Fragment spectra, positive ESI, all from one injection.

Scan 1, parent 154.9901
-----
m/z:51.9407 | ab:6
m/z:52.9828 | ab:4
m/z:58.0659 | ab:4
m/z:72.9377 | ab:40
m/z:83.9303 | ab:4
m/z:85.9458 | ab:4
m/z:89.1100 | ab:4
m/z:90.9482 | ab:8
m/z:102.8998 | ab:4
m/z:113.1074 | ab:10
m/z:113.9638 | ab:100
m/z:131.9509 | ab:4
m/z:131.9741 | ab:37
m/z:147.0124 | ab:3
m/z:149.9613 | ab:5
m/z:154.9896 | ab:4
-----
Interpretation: Reads as inorganic or metal-containing ion. Observed at 298 s.

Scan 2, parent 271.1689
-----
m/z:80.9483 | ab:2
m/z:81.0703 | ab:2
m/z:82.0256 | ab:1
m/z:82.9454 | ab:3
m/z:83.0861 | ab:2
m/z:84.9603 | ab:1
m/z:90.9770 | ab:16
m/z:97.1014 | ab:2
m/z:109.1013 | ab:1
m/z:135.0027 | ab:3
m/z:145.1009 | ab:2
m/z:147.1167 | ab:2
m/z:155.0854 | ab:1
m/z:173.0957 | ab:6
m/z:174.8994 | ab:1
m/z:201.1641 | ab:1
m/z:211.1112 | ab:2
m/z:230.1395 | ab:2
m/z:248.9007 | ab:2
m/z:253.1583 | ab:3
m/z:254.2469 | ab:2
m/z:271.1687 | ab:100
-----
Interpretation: Tentative composition C18H23O2+. This scan alone may not settle the call. Observed at 299 s.

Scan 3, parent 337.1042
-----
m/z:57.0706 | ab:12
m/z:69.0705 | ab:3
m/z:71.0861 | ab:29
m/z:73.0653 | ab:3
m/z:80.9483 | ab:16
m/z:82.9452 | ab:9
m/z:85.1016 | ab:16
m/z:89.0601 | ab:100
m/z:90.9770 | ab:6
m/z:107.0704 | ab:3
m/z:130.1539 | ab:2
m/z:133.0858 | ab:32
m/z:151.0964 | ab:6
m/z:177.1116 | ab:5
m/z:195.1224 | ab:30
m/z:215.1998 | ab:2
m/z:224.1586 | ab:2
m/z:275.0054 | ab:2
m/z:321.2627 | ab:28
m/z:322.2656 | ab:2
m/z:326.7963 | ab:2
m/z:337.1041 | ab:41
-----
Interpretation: Tentative composition C18H18NaO5+. This ion alone may not settle the call. Observed at 300 s.
Annotated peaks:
- 57.0706: C4H9+
- 71.0861: C5H11+
- 85.1016: C6H13+
- 337.1041: C18H18NaO5+ (precursor)

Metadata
Organism: Homo sapiens
Acquired on: Q Exactive
Material: blood plasma
Study: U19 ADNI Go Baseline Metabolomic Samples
